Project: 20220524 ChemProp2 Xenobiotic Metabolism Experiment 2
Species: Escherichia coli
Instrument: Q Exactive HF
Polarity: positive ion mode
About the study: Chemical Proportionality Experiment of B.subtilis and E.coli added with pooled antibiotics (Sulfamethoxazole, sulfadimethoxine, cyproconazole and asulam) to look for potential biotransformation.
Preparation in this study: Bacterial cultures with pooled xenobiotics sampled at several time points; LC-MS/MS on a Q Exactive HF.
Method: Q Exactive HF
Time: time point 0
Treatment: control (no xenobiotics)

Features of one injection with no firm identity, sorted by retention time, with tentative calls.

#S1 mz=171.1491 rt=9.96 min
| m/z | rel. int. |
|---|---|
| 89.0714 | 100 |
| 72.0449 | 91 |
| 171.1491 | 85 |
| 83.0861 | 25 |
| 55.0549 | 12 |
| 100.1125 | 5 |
Ion C9H19N2O+, likely [M+H]+ of C9H18N2O; structure open. (p = 0.89).
Chance of each structure for C9H18N2O [M+H]+: 0.28 3-Cyclohexyl-1,1-dimethylurea, CN(C)C(=O)NC1CCCCC1 | 0.72 not listed
Peak formulas, by exact mass: m/z 171.1491 C9H19N2O+ precursor | m/z 100.1125 C6H14N+ loss of C3H5NO | m/z 89.0714 C3H9N2O+ loss of C6H10 | m/z 83.0861 C6H11+ loss of C3H8N2O | m/z 72.0449 C3H6NO+ loss of C6H13N | m/z 55.0549 C4H7+ loss of C5H12N2O

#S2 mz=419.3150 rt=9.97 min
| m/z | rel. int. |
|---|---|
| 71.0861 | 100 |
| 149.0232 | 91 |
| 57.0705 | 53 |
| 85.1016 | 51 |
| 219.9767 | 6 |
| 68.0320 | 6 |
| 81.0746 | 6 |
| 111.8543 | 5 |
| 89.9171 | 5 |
Ion C26H43O4+, likely [M+H]+ of C26H42O4; structure open. Class: Benzene and substituted derivatives. (p = 0.97).
Chance of each structure for C26H42O4 [M+H]+: 0.30 Diisononyl phthalate, CC(C)CCCCCCOC(=O)c1ccccc1C(=O)OCCCCCCC(C)C | 0.05 Bis(3,5,5-trimethylhexyl) phthalate, CC(CCOC(=O)c1ccccc1C(=O)OCCC(C)CC(C)(C)C)CC(C)(C)C | 0.03 bis(2,4-dimethylheptyl) benzene-1,2-dicarboxylate, CCCC(C)CC(C)COC(=O)c1ccccc1C(=O)OCC(C)CC(C)CCC | 0.62 not listed
Peak formulas, by exact mass: m/z 149.0232 C8H5O3+ | m/z 85.1016 C6H13+ | m/z 71.0861 C5H11+ | m/z 57.0705 C4H9+

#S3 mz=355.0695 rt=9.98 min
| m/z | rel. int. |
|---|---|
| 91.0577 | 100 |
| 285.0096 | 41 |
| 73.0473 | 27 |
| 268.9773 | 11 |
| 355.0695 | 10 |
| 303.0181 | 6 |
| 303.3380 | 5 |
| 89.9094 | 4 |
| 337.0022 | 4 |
Likely siloxane background ion. (p = 0.95)

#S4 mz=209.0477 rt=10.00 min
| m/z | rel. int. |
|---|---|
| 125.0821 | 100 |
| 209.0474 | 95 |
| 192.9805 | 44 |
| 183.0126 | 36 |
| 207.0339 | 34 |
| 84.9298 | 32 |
Likely inorganic or metal-containing ion. A better scan would help confirm this. (p = 0.76)
